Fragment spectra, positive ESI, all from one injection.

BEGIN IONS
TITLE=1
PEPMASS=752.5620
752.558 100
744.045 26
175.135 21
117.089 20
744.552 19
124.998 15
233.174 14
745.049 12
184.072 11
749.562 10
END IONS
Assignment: Tentative composition C43H79NO7P+. This scan alone may not settle the call. Elutes at 10.0 min.

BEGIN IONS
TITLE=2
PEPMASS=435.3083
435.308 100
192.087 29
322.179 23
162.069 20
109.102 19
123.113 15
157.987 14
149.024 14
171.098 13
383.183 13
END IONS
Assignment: Unknown. Elutes at 10.1 min.

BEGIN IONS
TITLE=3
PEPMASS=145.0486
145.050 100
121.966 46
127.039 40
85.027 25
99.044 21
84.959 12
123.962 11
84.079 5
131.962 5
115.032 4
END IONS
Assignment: Ion formula C6H9O4+; adduct and structure open. Elutes at 10.1 min.
Peak formulas, by exact mass: 85.027: C4H5O2+ (C2H4O2 lost) | 99.044: C5H7O2+ (CH2O2 lost) | 127.039: C6H7O3+ (H2O lost) | 145.050: C6H9O4+ precursor

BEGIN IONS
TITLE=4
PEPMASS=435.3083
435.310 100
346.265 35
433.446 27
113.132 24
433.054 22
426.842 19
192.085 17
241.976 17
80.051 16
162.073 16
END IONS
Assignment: Small ions: 113.132 C8H17+. Elutes at 10.1 min.

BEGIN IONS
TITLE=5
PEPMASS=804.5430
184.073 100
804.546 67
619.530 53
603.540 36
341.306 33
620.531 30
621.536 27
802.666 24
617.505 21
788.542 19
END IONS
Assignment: Unknown. Elutes at 10.1 min.

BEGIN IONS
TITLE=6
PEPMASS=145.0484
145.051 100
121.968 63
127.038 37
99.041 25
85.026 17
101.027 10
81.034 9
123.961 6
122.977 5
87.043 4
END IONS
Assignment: Losses from the precursor: H2O to 127.038. Small ions: 87.043 C4H7O2+. Elutes at 10.1 min.

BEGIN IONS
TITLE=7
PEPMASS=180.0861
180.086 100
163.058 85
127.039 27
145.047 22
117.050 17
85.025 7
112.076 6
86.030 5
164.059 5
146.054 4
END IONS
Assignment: Likely formula C6H10O5 ([M+NH4]+, ion C6H14NO5+). This scan alone may not settle the call. Elutes at 10.0 min.
Peak formulas, by exact mass: 127.039: C6H7O3+ (2 H2O + NH3 lost) | 163.058: C6H11O5+ (NH3 lost) | 180.086: C6H14NO5+ precursor
Chance of each structure for C6H10O5 [M+NH4]+: Meglutol, CC(O)(CC(=O)O)CC(=O)O: 19% | 1,6-anhydro-b-glucose, OC1C2COC(O2)C(O)C1O: 6% | none of these: 75%

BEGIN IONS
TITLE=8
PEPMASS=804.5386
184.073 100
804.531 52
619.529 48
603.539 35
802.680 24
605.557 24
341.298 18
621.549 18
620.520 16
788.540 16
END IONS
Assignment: Probably PS 36:2;O, C42H78NO11P, as [M+H]+. Elutes at 10.1 min.
Peak formulas, by exact mass: 184.073: C5H15NO4P+ | 619.529: C39H71O5+ | 621.549: C39H73O5+ | 804.531: C42H79NO11P+ precursor

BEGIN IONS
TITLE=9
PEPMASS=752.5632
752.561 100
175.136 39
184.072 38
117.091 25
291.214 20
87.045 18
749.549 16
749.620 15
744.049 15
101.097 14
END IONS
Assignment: Tentative composition C43H79NO7P+. This scan alone may not settle the call. Elutes at 10.0 min.

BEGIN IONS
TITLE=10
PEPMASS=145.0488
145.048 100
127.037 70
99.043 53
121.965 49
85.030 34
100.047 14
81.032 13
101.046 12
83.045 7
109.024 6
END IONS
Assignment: Ion formula C6H9O4+; adduct and structure open. This scan alone may not settle the call. Elutes at 10.1 min.

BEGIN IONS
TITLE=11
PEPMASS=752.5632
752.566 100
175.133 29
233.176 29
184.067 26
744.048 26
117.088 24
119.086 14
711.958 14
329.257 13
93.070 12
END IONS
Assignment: Small ions: 119.086 C9H11+, 93.070 C7H9+. Elutes at 10.0 min.

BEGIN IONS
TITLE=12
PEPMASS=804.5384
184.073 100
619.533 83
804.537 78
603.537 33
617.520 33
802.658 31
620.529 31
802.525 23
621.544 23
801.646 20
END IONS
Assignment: Probably PS 36:2;O, C42H78NO11P, as [M+H]+. Elutes at 10.1 min.
Peak formulas, by exact mass: 184.073: C5H15NO4P+ | 603.537: C39H71O4+ | 619.533: C39H71O5+ | 621.544: C39H73O5+ | 804.537: C42H79NO11P+ precursor

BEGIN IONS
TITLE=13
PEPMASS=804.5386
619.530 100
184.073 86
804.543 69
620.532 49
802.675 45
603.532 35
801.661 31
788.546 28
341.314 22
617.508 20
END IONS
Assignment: Probably PS 36:2;O, C42H78NO11P, as [M+H]+. Elutes at 10.1 min.
Peak formulas, by exact mass: 184.073: C5H15NO4P+ | 603.532: C39H71O4+ | 619.530: C39H71O5+ | 804.543: C42H79NO11P+ precursor

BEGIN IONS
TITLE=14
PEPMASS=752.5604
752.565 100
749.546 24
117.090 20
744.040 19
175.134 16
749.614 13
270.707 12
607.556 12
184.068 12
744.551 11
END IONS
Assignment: Tentative composition C43H79NO7P+. Elutes at 9.9 min.

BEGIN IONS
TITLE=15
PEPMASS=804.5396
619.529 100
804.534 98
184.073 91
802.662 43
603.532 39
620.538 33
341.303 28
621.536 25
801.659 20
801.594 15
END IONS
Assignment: Probably PS 36:2;O, C42H78NO11P, as [M+H]+. Elutes at 10.0 min.
Peak formulas, by exact mass: 184.073: C5H15NO4P+ | 341.303: C21H41O3+ | 603.532: C39H71O4+ | 619.529: C39H71O5+ | 620.538: C35H75NO5P+ | 804.534: C42H79NO11P+ precursor

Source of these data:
Sample origin: Homo sapiens
Acquired on: maXis
This injection: blank or medium control
Study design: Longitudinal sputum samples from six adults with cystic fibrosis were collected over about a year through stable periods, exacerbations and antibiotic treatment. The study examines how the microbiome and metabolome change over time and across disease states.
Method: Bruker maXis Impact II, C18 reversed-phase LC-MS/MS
Material: sputum
Extract: ethyl acetate and methanol
Clinical group: cystic fibrosis
Study: Longitudinal CF Sputum Samples
Repository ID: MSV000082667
